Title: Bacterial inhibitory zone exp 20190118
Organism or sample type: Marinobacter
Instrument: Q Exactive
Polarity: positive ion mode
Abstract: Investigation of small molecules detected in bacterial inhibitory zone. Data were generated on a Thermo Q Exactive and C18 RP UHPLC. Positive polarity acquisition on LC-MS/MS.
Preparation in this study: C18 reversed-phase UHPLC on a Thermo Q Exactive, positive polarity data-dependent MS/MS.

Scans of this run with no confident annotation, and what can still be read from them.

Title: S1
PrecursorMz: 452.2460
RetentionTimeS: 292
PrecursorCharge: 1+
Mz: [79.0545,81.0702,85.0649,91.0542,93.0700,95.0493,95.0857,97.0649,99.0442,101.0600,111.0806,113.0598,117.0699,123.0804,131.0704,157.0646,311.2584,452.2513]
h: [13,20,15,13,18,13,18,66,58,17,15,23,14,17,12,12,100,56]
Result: Ion C20H38NO10+, likely [M+NH4]+ of C20H34O10; structure open. This scan alone may not settle the call. Estimated probability 0.71.
Fragment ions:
  452.2513 C20H38NO10+ (precursor)
  311.2584 C19H35O3+
  157.0646 C11H9O+
  131.0704 C6H11O3+
  123.0804 C8H11O+
  117.0699 C9H9+
  113.0598 C6H9O2+
  111.0806 C7H11O+
  101.0600 C5H9O2+
  99.0442 C5H7O2+
  97.0649 C6H9O+
  95.0857 C7H11+
  95.0493 C6H7O+
  93.0700 C7H9+
  91.0542 C7H7+
  85.0649 C5H9O+
  81.0702 C6H9+
  79.0545 C6H7+

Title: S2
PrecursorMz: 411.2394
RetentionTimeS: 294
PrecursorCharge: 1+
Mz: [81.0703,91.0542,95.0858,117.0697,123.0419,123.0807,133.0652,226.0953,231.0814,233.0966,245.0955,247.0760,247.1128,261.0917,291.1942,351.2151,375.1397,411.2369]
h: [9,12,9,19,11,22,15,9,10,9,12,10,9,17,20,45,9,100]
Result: Fragments with one fitting formula: 117.0697 C9H9+, 95.0858 C7H11+, 91.0542 C7H7+, 81.0703 C6H9+. Often a marker: 91.0542 (benzyl or tropylium); isomers are possible. No formula scored well. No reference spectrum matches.

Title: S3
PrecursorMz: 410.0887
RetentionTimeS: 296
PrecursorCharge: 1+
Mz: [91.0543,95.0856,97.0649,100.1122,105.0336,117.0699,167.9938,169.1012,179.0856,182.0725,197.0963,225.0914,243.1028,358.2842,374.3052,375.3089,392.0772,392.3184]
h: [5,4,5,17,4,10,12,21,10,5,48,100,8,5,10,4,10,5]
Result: Losses from the precursor: H2O to 392.0772. Formula candidates: C21H16NO8+ (score 0.51, explains 85%); C18H20NO8S+ (score 0.14, explains 82%). If C21H16NO8+: fragment formulas: 392.0772 C21H14NO7+, 225.0914 C15H13O2+, 179.0856 C14H11+, 117.0699 C9H9+, 105.0336 C7H5O+, 91.0543 C7H7+. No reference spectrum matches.

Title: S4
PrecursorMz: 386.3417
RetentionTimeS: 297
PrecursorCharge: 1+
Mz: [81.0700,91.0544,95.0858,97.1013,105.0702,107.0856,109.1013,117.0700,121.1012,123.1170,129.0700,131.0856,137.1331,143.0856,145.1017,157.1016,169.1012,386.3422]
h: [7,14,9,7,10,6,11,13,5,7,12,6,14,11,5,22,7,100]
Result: Ion C26H44NO+, likely [M+H]+ of C26H43NO; structure open. Estimated probability 0.84.
Fragment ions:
  386.3422 C26H44NO+ (precursor)
  169.1012 C13H13+
  157.1016 C12H13+
  145.1017 C11H13+
  143.0856 C11H11+
  137.1331 C10H17+
  131.0856 C10H11+
  129.0700 C10H9+
  123.1170 C9H15+
  121.1012 C9H13+
  117.0700 C9H9+
  109.1013 C8H13+
  107.0856 C8H11+
  105.0702 C8H9+
  97.1013 C7H13+
  95.0858 C7H11+
  91.0544 C7H7+
  81.0700 C6H9+

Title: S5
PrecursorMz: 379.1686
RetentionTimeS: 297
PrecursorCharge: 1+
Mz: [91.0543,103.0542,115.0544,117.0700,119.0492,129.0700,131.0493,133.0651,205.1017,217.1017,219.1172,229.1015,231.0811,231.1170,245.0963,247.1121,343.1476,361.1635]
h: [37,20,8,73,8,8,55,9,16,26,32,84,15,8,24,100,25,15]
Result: Ion formula probably C27H23O2+. This ion alone may not settle the call. Estimated probability 0.75.
Fragment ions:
  343.1476 C27H19+ (2 H2O lost)
  247.1121 C18H15O+
  245.0963 C18H13O+
  231.1170 C18H15+
  231.0811 C17H11O+
  229.1015 C18H13+
  219.1172 C17H15+
  217.1017 C17H13+
  205.1017 C16H13+
  133.0651 C9H9O+
  131.0493 C9H7O+
  129.0700 C10H9+
  119.0492 C8H7O+
  117.0700 C9H9+
  115.0544 C9H7+
  103.0542 C8H7+
  91.0543 C7H7+

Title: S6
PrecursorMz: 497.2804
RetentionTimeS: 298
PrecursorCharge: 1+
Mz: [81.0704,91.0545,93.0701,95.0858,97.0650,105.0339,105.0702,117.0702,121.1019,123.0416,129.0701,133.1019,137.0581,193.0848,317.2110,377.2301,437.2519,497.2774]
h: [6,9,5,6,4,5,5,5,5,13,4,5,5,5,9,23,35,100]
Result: Fragments with one fitting formula: 133.1019 C10H13+, 129.0701 C10H9+, 121.1019 C9H13+, 117.0702 C9H9+, 105.0702 C8H9+, 95.0858 C7H11+, 93.0701 C7H9+, 91.0545 C7H7+, 81.0704 C6H9+. Often a marker: 91.0545 (benzyl or tropylium); isomers are possible. No formula scored well. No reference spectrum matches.

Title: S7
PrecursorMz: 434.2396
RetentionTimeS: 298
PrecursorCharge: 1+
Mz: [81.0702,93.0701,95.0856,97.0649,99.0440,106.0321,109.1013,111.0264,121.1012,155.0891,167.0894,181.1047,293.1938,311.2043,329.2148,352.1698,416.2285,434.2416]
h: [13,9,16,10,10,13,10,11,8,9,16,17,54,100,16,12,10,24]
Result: Ion formula probably C21H40NO4S2+. This scan alone may not settle the call. Estimated probability 0.69.
Fragment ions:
  434.2416 C21H40NO4S2+ (precursor)
  416.2285 C21H38NO3S2+ (H2O lost)
  329.2148 C18H33O3S+
  311.2043 C18H31O2S+
  293.1938 C18H29OS+
  181.1047 C11H17S+
  167.0894 C10H15S+
  155.0891 C9H15S+
  121.1012 C9H13+
  111.0264 C6H7S+
  109.1013 C8H13+
  106.0321 C3H8NOS+
  99.0440 C5H7O2+
  97.0649 C6H9O+
  95.0856 C7H11+
  93.0701 C7H9+
  81.0702 C6H9+

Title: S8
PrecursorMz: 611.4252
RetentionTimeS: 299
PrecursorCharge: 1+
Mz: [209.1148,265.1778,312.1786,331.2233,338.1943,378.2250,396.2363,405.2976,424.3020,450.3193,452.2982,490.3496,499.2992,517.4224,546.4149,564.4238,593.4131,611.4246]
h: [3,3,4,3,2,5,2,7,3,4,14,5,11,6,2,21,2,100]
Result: Losses from the precursor: H2O to 593.4131. Formula candidates: C33H59N2O8+ (score 0.25, explains 100%). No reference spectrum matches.

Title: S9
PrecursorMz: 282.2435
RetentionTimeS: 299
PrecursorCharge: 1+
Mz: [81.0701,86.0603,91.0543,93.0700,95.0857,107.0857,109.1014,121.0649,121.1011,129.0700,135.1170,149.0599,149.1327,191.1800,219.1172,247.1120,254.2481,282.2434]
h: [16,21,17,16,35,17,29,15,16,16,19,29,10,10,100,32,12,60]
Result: Ion formula C17H32NO2+; adduct and structure open. Estimated probability 0.99.
Fragment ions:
  282.2434 C17H32NO2+ (precursor)
  254.2481 C16H32NO+ (CO lost)
  191.1800 C14H23+ (C3H9NO2 lost)
  149.1327 C11H17+
  135.1170 C10H15+
  129.0700 C10H9+
  121.1011 C9H13+
  121.0649 C8H9O+
  109.1014 C8H13+
  107.0857 C8H11+
  95.0857 C7H11+
  93.0700 C7H9+
  91.0543 C7H7+
  86.0603 C4H8NO+
  81.0701 C6H9+

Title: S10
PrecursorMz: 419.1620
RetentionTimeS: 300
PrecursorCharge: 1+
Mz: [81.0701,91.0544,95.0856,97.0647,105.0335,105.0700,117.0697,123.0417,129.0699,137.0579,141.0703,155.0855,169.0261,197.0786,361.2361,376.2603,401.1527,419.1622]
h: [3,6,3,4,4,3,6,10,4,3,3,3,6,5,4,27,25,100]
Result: Losses from the precursor: H2O to 401.1527. Fragments with one fitting formula: 155.0855 C12H11+, 141.0703 C11H9+, 129.0699 C10H9+, 117.0697 C9H9+, 105.0700 C8H9+, 95.0856 C7H11+, 91.0544 C7H7+, 81.0701 C6H9+. Often a marker: 91.0544 (benzyl or tropylium); isomers are possible. No formula scored well. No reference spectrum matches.

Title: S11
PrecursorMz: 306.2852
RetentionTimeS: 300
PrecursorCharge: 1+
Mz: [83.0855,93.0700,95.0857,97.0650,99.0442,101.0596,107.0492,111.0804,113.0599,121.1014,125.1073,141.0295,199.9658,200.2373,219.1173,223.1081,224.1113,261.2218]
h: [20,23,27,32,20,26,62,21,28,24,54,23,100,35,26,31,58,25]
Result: Fragments with one fitting formula: 95.0857 C7H11+, 93.0700 C7H9+, 83.0855 C6H11+. No formula scored well. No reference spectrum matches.

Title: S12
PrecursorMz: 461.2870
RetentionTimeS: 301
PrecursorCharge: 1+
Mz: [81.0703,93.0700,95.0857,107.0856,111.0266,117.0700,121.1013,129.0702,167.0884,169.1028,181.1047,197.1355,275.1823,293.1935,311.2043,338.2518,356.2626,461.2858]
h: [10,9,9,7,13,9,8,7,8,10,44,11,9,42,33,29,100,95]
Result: Fragments with one fitting formula: 129.0702 C10H9+, 121.1013 C9H13+, 117.0700 C9H9+, 107.0856 C8H11+, 95.0857 C7H11+, 93.0700 C7H9+, 81.0703 C6H9+. No formula scored well. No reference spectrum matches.

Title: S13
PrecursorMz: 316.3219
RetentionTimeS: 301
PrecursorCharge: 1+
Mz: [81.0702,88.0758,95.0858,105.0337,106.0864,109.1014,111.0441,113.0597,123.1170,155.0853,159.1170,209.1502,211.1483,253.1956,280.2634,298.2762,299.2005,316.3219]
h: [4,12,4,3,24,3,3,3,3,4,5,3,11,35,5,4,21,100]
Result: Fragments with one fitting formula: 109.1014 C8H13+, 106.0864 C4H12NO2+, 95.0858 C7H11+, 88.0758 C4H10NO+, 81.0702 C6H9+. No formula scored well. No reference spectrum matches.

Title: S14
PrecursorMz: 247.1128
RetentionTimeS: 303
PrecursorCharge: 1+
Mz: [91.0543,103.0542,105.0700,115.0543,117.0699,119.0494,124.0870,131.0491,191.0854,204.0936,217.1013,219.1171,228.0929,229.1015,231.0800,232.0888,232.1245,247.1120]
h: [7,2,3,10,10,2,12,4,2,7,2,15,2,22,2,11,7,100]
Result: Ion C18H15O+, likely [M+H]+ of C18H14O; structure open. Estimated probability 0.85.
Fragment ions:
  247.1120 C18H15O+ (precursor)
  232.0888 C17H12O+•
  231.0800 C17H11O+ (CH4 lost)
  229.1015 C18H13+ (H2O lost)
  219.1171 C17H15+ (CO lost)
  217.1013 C17H13+ (CH2O lost)
  204.0936 C16H12+•
  191.0854 C15H11+ (C3H4O lost)
  131.0491 C9H7O+
  119.0494 C8H7O+
  117.0699 C9H9+
  115.0543 C9H7+
  105.0700 C8H9+
  103.0542 C8H7+
  91.0543 C7H7+

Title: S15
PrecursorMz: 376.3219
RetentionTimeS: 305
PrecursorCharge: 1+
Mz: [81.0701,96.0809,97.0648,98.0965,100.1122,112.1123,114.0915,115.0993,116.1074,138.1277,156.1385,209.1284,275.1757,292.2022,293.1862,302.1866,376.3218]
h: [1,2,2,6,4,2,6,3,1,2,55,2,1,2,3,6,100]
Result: Fragments with one fitting formula: 100.1122 C6H14N+, 98.0965 C6H12N+. Formula candidates: C24H42NO2+ (score 0.36, explains 77%). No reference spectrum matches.

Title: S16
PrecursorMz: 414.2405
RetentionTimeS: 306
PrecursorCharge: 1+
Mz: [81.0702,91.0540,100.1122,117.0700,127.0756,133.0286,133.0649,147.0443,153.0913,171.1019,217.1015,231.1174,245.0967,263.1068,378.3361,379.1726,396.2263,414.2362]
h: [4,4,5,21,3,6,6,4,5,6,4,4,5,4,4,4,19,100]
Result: Fragments with one fitting formula: 117.0700 C9H9+, 100.1122 C6H14N+, 91.0540 C7H7+, 81.0702 C6H9+. Often a marker: 91.0540 (benzyl or tropylium); isomers are possible. No formula scored well. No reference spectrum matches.

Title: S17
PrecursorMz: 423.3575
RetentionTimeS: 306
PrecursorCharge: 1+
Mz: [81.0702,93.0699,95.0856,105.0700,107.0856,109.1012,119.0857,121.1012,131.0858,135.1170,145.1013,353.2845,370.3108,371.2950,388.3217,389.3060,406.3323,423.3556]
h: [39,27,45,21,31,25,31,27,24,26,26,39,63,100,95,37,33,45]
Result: Losses from the precursor: NH3 to 406.3323, H2O + NH3 to 388.3217. Formula candidates: C25H47N2O3+ (score 0.94, explains 81%). If right, neutral C25H46N2O3, [M+H]+. If C25H47N2O3+: assigned ions: 406.3323 C25H44NO3+, 388.3217 C25H42NO2+, 370.3108 C25H40NO+, 145.1013 C11H13+, 135.1170 C10H15+, 131.0858 C10H11+, 121.1012 C9H13+, 119.0857 C9H11+, 109.1012 C8H13+, 107.0856 C8H11+, 105.0700 C8H9+, 95.0856 C7H11+, 93.0699 C7H9+, 81.0702 C6H9+. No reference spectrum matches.

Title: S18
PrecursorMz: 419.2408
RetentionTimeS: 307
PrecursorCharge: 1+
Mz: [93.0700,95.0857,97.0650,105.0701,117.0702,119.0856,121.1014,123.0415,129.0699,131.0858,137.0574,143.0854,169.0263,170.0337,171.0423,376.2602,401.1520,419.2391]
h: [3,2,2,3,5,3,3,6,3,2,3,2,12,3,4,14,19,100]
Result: Fragments with one fitting formula: 143.0854 C11H11+, 131.0858 C10H11+, 129.0699 C10H9+, 121.1014 C9H13+, 119.0856 C9H11+, 117.0702 C9H9+, 105.0701 C8H9+, 95.0857 C7H11+, 93.0700 C7H9+. No formula scored well. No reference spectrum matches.

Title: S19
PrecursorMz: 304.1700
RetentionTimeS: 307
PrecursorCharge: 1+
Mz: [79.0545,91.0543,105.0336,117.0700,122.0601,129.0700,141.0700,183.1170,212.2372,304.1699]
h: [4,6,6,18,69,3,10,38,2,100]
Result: Ion C21H22NO+, likely [M+H]+ of C21H21NO; structure open. Estimated probability 0.78.
Fragment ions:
  304.1699 C21H22NO+ (precursor)
  183.1170 C14H15+
  141.0700 C11H9+
  129.0700 C10H9+
  122.0601 C7H8NO+
  117.0700 C9H9+
  105.0336 C7H5O+
  91.0543 C7H7+
  79.0545 C6H7+

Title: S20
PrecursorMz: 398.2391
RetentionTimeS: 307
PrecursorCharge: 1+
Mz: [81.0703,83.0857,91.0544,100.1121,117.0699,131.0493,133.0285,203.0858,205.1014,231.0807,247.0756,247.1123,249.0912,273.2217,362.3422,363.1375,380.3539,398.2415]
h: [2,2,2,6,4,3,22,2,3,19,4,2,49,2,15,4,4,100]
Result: Fragments with one fitting formula: 117.0699 C9H9+, 100.1121 C6H14N+. No formula scored well. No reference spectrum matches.

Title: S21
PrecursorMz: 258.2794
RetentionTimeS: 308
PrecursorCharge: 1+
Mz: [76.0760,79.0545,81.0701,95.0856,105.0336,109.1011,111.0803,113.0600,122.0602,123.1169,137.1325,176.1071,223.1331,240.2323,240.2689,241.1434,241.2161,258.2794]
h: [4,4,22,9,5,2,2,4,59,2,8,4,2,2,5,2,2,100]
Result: Ion formula C16H36NO+; adduct and structure open.

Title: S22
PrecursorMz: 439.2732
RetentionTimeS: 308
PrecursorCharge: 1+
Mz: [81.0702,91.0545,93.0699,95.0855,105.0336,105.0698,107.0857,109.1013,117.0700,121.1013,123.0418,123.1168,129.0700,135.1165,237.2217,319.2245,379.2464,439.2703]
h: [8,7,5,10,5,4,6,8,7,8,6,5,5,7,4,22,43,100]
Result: Fragments with one fitting formula: 135.1165 C10H15+, 129.0700 C10H9+, 123.1168 C9H15+, 121.1013 C9H13+, 117.0700 C9H9+, 109.1013 C8H13+, 107.0857 C8H11+, 105.0698 C8H9+, 95.0855 C7H11+, 93.0699 C7H9+, 91.0545 C7H7+, 81.0702 C6H9+. Often a marker: 91.0545 (benzyl or tropylium); isomers are possible. No formula scored well. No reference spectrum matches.

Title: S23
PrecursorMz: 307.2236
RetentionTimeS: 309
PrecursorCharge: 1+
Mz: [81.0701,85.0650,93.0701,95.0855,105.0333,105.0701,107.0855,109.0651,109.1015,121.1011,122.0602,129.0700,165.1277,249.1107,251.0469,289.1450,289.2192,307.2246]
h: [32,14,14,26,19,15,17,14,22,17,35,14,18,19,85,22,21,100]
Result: Fragments with one fitting formula: 109.1015 C8H13+, 107.0855 C8H11+, 105.0701 C8H9+, 95.0855 C7H11+, 93.0701 C7H9+, 81.0701 C6H9+. No formula scored well. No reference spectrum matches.

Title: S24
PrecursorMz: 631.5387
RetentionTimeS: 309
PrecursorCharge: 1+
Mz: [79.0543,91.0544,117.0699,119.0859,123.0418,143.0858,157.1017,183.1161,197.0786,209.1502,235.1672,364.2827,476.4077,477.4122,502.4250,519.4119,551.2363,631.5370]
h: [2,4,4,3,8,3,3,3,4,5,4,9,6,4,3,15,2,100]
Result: Fragments with one fitting formula: 157.1017 C12H13+, 143.0858 C11H11+, 119.0859 C9H11+, 117.0699 C9H9+, 91.0544 C7H7+, 79.0543 C6H7+. Often a marker: 91.0544 (benzyl or tropylium); isomers are possible. No formula scored well. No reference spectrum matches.

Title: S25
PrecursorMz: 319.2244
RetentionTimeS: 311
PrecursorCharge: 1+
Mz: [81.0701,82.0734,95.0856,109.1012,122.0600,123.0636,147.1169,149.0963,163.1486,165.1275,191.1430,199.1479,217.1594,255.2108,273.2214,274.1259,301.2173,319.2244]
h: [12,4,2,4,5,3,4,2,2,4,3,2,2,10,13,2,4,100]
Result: Ion formula probably C18H32NaO3+. Estimated probability 0.66.
Fragment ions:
  319.2244 C18H32NaO3+ (precursor)
  217.1594 C15H21O+
  199.1479 C15H19+
  191.1430 C13H19O+
  165.1275 C11H17O+
  163.1486 C12H19+
  149.0963 C10H13O+
  147.1169 C11H15+
  109.1012 C8H13+
  95.0856 C7H11+
  81.0701 C6H9+
